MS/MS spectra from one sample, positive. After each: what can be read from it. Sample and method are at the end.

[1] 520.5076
(148.0413, 4) / (221.2224, 4) / (252.2705, 7) / (256.2534, 2) / (260.8267, 4) / (262.1288, 3) / (264.2674, 100) <C18H34N+> / (265.2704, 22) / (266.2760, 8) / (278.2429, 3) / (282.2808, 11) / (283.2816, 8) / (475.0741, 3) / (502.5010, 14) / (503.4835, 4) / (506.4964, 2) / (517.3333, 3) / (520.5082, 32) <C34H66NO2+ precursor>
Interpretation: Ion formula C34H66NO2+; adduct and structure open. A better scan would help confirm this. Estimated probability 0.97. tR 9.9 min.

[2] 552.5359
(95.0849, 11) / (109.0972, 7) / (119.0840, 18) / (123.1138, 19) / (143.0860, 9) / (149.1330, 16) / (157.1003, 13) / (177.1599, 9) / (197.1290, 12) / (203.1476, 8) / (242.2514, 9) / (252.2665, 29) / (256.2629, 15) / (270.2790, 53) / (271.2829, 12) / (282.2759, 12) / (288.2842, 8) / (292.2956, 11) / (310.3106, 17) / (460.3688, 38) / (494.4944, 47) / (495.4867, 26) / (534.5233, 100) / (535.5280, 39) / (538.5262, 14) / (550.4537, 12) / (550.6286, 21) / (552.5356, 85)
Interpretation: Best ion formula, uncertain: C35H70NO3+. tR 9.8 min.

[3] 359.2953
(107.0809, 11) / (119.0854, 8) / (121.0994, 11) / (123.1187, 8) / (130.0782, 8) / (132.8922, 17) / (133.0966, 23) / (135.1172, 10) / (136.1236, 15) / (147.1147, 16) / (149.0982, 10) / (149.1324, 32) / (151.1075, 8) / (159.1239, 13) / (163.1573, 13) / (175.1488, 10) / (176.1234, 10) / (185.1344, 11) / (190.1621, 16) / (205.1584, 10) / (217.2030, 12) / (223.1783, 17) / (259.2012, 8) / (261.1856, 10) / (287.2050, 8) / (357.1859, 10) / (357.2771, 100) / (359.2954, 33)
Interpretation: Ion formula C24H39O2+; adduct and structure open. A better scan would help confirm this. tR 9.8 min.

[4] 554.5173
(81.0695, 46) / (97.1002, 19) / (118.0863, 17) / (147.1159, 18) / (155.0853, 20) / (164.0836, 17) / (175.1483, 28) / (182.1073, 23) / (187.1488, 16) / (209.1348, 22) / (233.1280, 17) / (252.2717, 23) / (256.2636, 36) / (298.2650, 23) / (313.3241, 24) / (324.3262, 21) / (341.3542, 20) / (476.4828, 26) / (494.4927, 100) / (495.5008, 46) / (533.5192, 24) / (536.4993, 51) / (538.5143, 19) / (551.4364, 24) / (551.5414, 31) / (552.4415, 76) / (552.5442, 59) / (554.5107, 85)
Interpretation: Small ions: 155.0853 C12H11+, 118.0863 C5H12NO2+, 81.0695 C6H9+. Formula: undetermined. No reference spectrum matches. tR 9.7 min.

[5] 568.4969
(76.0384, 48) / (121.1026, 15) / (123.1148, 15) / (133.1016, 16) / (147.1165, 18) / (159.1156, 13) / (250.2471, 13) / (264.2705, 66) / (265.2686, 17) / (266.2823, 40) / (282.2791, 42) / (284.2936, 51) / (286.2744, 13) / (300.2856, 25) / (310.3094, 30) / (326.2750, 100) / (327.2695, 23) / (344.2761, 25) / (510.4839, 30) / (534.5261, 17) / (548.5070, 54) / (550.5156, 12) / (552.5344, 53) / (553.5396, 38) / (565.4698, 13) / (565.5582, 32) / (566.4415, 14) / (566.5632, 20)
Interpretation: Small ions: 147.1165 C11H15+. Formula: undetermined. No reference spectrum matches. tR 9.7 min.

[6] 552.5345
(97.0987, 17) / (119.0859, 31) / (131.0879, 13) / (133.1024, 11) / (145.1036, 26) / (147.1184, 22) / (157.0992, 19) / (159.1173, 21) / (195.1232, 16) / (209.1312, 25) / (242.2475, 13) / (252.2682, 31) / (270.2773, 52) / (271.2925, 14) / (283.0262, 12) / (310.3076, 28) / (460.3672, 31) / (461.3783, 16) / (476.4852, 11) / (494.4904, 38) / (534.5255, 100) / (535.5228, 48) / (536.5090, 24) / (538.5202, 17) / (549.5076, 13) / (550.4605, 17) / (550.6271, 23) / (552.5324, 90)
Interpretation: Tentatively the lipid Cer 35:1;O2 (C35H69NO3, [M+H]+). tR 9.8 min.

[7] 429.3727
(81.0687, 1) / (83.0846, 1) / (85.1008, 1) / (137.0957, 2) / (149.0953, 3) <C10H13O+> / (163.1119, 8) <C11H15O+> / (164.0830, 7) <C10H12O2+•> / (164.1161, 1) / (165.0907, 54) <C10H13O2+> / (166.0955, 6) / (175.1118, 2) / (177.0910, 7) <C11H13O2+> / (178.0960, 1) / (187.1106, 2) / (189.1227, 1) / (191.1069, 5) <C12H15O2+> / (205.1212, 9) <C13H17O2+> / (219.1396, 3) / (233.1532, 2) / (247.1685, 2) / (261.1848, 1) / (289.2184, 2) / (303.2274, 1) / (401.3409, 2) / (411.3646, 2) / (427.3063, 1) / (427.3936, 2) / (429.3729, 100) <C29H49O2+ precursor>
Interpretation: Likely formula C29H48O2 ([M+H]+, ion C29H49O2+). Class: Prenol lipids. Estimated probability 0.73. tR 9.7 min.
Chance of each structure for C29H48O2 [M+H]+: C=C(C)CCCC(C)CCCC(C)CCCC1(C)CCc2c(C)c(O)c(C)c(C)c2O1 30%; C=C(C)C(CCC(C)CCCC(C)C)CCC1(C)CCc2c(C)c(O)c(C)c(C)c2O1 3%; other 67%

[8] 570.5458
(81.0679, 5) / (121.1017, 3) <C9H13+> / (123.1161, 4) <C9H15+> / (125.1283, 3) / (156.1010, 3) <C8H14NO2+> / (165.0923, 3) / (226.2533, 3) <C15H32N+> / (238.2664, 3) / (251.2395, 4) / (254.2885, 5) / (256.2627, 8) <C16H34NO+> / (266.2829, 19) <C18H36N+> / (268.2641, 11) / (280.3048, 4) / (284.2956, 43) / (285.3003, 5) / (298.3081, 3) / (302.3076, 4) / (326.3033, 5) / (510.4872, 18) <C32H64NO3+ (loss of C3H8O)> / (511.4955, 3) / (534.5248, 15) <C35H68NO2+ (loss of 2 H2O)> / (535.5208, 7) / (552.5354, 57) <C35H70NO3+ (loss of H2O)> / (553.5421, 28) / (554.5474, 4) / (568.5292, 4) / (570.5468, 100) <C35H72NO4+ precursor>
Interpretation: Tentatively the lipid Cer 35:0;O3 (C35H71NO4, [M+H]+). Estimated probability 0.51. tR 9.7 min.

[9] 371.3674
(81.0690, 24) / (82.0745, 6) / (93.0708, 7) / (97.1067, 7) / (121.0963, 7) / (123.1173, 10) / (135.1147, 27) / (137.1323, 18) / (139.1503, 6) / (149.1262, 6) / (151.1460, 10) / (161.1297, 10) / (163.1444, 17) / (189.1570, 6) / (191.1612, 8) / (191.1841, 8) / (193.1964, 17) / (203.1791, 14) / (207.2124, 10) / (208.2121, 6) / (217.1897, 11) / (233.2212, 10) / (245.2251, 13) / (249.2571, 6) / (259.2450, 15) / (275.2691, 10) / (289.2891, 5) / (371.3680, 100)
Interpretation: Best ion formula, uncertain: C27H47+. tR 9.9 min.

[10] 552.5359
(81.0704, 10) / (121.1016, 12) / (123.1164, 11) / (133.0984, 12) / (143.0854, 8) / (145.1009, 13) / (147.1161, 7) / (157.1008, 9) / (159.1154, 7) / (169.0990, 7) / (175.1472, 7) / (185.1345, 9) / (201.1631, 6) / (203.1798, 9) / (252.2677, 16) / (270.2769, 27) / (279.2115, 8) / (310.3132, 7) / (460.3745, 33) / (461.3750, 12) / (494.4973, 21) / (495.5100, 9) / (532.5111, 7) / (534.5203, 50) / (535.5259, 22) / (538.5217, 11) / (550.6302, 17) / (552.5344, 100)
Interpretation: Best ion formula, uncertain: C35H70NO3+. A better scan would help confirm this. tR 9.8 min.

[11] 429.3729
(83.0841, 2) / (136.0876, 2) / (137.0966, 3) <C9H13O+> / (139.0725, 1) / (149.0964, 4) <C10H13O+> / (163.1110, 7) <C11H15O+> / (164.0819, 8) / (165.0908, 59) <C10H13O2+> / (166.0938, 5) / (175.1109, 3) <C12H15O+> / (176.0830, 1) / (177.0901, 5) <C11H13O2+> / (178.0967, 1) / (191.1065, 6) <C12H15O2+> / (201.1281, 3) / (203.1092, 1) / (204.1133, 1) / (205.1225, 8) <C13H17O2+> / (215.1418, 2) / (219.1366, 4) / (233.1528, 2) / (275.1999, 1) / (289.2113, 1) / (303.2348, 1) / (317.2471, 1) / (411.3609, 1) / (427.3940, 3) / (429.3723, 100) <C29H49O2+ precursor>
Interpretation: Likely formula C29H48O2 ([M+H]+, ion C29H49O2+). Estimated probability 0.73. tR 9.7 min.
Chance of each structure for C29H48O2 [M+H]+: C=C(C)CCCC(C)CCCC(C)CCCC1(C)CCc2c(C)c(O)c(C)c(C)c2O1 30%; C=C(C)C(CCC(C)CCCC(C)C)CCC1(C)CCc2c(C)c(O)c(C)c(C)c2O1 3%; other 67%

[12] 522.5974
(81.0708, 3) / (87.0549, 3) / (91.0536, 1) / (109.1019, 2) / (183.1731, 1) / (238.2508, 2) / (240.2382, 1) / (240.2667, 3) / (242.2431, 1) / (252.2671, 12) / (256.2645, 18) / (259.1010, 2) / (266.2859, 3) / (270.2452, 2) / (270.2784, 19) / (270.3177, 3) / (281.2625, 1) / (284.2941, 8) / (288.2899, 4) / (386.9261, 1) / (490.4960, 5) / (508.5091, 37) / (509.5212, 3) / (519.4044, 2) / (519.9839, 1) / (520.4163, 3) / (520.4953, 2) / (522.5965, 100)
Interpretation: Best ion formula, uncertain: C36H76N+. A better scan would help confirm this. tR 9.8 min.

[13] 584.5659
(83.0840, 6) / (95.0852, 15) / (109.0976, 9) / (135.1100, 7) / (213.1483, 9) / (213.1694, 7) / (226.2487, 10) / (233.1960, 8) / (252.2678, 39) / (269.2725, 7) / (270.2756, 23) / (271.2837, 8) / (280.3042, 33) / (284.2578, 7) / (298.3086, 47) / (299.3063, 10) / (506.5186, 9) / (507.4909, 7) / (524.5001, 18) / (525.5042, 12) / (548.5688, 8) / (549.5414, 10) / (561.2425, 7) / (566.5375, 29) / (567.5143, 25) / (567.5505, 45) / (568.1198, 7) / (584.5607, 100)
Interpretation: Precursor loses C6H6 to 506.5186. Small ions: 95.0852 C7H11+. Formula: undetermined. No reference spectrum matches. tR 9.9 min.

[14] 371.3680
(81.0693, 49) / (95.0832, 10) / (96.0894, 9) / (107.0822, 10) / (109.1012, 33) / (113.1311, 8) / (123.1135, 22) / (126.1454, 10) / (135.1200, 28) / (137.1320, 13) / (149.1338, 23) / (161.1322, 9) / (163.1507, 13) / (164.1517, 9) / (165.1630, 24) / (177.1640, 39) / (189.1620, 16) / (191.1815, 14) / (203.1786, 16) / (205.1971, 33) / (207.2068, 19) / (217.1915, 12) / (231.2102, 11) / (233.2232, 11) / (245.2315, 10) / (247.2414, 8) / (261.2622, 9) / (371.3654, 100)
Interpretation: Ion formula C27H47+; adduct and structure open. A better scan would help confirm this. tR 9.8 min.

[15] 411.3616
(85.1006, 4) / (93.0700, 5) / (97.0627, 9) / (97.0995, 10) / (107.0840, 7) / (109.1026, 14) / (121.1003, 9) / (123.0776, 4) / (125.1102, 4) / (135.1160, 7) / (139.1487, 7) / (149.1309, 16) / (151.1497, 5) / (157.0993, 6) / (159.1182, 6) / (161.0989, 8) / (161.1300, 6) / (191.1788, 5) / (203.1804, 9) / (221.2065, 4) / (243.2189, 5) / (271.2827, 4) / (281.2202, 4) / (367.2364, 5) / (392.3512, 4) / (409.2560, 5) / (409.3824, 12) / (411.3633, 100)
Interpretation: Best ion formula, uncertain: C29H47O+. tR 9.7 min.

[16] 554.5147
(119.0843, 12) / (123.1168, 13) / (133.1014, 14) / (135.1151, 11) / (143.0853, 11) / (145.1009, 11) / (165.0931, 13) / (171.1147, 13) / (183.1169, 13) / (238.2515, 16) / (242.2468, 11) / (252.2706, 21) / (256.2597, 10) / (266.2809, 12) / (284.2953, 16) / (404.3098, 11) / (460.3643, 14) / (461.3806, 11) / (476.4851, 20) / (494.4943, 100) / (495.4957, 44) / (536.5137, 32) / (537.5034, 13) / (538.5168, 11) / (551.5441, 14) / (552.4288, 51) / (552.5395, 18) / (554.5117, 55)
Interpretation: Best ion formula, uncertain: C34H68NO4+. tR 9.7 min.

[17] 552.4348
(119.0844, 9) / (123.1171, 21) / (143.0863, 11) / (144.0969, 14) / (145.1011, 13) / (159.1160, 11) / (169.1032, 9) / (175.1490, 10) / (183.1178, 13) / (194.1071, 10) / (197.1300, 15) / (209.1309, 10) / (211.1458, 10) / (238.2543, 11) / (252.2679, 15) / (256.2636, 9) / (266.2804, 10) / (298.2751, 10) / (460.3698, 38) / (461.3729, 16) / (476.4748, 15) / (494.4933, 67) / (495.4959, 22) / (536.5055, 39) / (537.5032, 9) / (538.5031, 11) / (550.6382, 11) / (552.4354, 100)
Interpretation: Small ions: 145.1011 C11H13+, 123.1171 C9H15+. Formula: undetermined. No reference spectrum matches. tR 9.7 min.

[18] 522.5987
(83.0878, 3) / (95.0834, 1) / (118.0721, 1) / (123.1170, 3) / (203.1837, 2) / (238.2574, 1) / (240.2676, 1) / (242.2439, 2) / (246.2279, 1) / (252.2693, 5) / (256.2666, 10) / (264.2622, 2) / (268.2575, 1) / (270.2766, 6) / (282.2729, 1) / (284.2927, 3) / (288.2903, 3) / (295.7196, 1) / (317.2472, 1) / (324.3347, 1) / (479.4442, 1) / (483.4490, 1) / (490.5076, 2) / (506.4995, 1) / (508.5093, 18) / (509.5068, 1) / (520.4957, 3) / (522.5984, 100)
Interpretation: Best ion formula, uncertain: C36H76N+. A better scan would help confirm this. tR 9.8 min.

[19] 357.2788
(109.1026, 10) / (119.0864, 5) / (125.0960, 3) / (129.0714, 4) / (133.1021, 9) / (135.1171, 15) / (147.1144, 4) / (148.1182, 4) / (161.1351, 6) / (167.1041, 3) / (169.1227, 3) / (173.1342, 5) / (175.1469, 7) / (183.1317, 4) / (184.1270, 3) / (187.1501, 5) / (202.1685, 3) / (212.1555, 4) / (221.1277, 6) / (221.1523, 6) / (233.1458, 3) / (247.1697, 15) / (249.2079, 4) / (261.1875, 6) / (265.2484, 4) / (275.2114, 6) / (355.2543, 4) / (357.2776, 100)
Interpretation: Ion formula C24H37O2+; adduct and structure open. tR 9.7 min.

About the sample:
Sample origin: Homo sapiens
Mass spectrometer: maXis
Preparation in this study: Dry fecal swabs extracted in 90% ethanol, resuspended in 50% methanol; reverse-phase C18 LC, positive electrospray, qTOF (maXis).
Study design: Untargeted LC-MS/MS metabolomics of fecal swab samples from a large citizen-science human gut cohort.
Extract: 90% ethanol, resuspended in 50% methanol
Material: feces
Study: AmericanGut3K dataset
Accession: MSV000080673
